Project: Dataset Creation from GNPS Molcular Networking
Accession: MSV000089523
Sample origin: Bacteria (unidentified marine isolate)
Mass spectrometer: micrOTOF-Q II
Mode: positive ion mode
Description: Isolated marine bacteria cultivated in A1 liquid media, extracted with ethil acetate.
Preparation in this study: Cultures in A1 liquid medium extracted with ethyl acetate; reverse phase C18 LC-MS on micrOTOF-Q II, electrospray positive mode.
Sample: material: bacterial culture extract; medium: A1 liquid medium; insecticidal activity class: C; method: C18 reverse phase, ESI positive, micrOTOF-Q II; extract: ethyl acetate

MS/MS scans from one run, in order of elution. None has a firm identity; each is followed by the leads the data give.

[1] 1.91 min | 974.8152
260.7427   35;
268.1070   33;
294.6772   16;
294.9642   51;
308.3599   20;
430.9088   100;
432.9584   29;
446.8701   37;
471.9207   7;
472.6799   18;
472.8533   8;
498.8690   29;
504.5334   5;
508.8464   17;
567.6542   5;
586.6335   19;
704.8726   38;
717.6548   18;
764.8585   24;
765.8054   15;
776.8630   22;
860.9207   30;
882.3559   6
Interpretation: Best ion formula, uncertain: C63H108NO6+. Much of the strong signal is not assigned to this ion.

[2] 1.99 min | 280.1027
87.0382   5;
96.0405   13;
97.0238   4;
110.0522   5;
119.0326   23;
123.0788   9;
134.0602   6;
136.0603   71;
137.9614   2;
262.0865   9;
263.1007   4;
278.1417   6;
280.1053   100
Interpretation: [M+H]+ of C11H13N5O4; a weak lead is decoyinine, C=C1OC(CO)(n2cnc3c(N)ncnc32)C(O)C1O or something close to it. Estimated probability 0.65.
Candidates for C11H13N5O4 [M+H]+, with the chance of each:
decoyinine, C=C1OC(CO)(n2cnc3c(N)ncnc32)C(O)C1O 0.43
something else 0.57
Peak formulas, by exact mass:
119.0326 = C4H7O4+
123.0788 = C8H11O+
134.0602 = C8H8NO+
280.1053 = C11H14N5O4+ precursor

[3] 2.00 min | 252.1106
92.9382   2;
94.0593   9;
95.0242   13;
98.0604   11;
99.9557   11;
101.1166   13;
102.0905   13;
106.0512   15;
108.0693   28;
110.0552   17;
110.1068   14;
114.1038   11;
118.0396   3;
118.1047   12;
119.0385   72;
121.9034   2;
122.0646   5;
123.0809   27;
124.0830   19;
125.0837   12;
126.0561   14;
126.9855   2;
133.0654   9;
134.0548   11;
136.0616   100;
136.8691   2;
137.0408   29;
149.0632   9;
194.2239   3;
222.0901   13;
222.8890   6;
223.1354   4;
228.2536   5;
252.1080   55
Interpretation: Best ion formula, uncertain: C10H14N5O3+. Estimated probability 0.69.
Peak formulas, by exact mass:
95.0242 = C4H3N2O+
98.0604 = C5H8NO+
106.0512 = C3H8NO3+
126.0561 = C6H8NO2+
134.0548 = C3H8N3O3+
136.0616 = C5H6N5+
252.1080 = C10H14N5O3+ precursor

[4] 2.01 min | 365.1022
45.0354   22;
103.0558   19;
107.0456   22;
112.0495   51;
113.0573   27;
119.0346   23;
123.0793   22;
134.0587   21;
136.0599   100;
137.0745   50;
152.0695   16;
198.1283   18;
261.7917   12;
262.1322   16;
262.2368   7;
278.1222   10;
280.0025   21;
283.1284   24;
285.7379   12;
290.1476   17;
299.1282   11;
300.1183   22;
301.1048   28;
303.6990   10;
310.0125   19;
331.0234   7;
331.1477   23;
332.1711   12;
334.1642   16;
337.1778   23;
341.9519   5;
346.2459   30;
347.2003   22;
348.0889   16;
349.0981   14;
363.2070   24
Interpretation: Formula candidates: C13H21N2O8S+ 0.09.

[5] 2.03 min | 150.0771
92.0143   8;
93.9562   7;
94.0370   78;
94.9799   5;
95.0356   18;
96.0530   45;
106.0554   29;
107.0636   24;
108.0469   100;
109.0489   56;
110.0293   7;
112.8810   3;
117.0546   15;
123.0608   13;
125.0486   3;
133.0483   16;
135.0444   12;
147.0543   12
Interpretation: The ion is C6H8N5+. Much of the strong signal is not assigned to this ion.

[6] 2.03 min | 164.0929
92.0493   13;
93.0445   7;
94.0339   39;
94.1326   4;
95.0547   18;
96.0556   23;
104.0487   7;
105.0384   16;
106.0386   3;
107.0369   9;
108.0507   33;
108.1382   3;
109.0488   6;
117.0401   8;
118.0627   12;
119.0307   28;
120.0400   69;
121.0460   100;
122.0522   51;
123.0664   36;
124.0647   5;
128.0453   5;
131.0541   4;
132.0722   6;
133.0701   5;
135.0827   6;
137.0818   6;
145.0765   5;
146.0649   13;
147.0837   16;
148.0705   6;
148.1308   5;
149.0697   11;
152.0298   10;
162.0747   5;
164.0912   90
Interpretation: The ion is C7H10N5+. Much of the strong signal is not assigned to this ion.

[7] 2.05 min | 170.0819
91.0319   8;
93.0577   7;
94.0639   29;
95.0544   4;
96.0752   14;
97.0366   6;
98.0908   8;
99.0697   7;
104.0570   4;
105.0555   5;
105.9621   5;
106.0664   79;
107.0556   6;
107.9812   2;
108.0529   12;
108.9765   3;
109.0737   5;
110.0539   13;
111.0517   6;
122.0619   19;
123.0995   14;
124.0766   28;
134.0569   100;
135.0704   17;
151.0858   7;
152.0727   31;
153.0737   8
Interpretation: Ion C8H12NO3+, likely [M+H]+ of C8H11NO3; structure open.

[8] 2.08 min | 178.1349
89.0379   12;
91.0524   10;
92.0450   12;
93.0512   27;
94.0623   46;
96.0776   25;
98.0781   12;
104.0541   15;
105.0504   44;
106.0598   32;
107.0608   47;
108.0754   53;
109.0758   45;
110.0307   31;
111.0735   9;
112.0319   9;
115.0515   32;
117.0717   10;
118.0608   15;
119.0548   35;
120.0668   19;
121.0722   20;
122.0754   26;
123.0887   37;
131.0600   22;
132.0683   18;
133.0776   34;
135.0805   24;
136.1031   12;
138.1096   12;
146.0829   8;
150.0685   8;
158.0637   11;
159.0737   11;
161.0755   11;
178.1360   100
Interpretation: Mass differences fit C2H7N to 133.0776.

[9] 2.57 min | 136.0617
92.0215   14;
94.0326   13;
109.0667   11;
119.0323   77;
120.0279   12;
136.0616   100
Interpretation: Formula candidates: C4H10NO4+ 0.43.

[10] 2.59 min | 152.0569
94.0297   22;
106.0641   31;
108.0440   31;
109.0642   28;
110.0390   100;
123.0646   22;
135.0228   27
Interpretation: Best ion formula, uncertain: C5H6N5O+. Much of the strong signal is not assigned to this ion.

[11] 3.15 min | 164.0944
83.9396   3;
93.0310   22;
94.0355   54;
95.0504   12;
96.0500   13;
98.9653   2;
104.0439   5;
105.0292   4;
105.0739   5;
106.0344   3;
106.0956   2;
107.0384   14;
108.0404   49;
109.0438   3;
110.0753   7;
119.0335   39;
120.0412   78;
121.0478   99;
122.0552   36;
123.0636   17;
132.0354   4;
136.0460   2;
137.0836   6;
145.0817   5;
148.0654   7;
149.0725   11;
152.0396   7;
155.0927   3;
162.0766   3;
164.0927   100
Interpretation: The ion is C7H10N5+. This scan alone may not settle the call. Much of the strong signal is not assigned to this ion.

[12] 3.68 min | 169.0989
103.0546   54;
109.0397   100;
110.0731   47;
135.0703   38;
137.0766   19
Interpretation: Formula candidates: C8H13N2O2+ 0.11.

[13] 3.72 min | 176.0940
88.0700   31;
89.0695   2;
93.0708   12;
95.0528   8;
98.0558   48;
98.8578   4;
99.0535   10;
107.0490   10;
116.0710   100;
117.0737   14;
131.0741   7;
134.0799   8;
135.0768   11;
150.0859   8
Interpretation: Mass differences fit C2H4O2 to 116.0710. Fragments with one fitting formula: 116.0710 C5H10NO2+.

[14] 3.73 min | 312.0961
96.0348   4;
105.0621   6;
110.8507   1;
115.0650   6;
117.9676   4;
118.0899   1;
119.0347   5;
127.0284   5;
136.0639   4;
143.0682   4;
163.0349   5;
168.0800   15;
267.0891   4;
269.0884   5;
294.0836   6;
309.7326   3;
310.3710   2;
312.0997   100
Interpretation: Mass differences fit H2O to 294.0836, HNCO to 269.0884, C6H8O6 to 136.0639.

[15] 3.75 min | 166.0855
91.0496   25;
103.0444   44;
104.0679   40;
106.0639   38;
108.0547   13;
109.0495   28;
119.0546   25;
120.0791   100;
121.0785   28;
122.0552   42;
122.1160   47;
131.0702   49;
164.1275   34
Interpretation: Ion C9H12NO2+, likely [M+H]+ of C9H11NO2; structure open. Much of the strong signal is not assigned to this ion.

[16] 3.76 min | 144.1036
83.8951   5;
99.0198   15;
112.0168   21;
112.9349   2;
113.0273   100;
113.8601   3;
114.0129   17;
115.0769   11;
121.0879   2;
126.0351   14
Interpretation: The ion is C7H14NO2+. Much of the strong signal is not assigned to this ion.
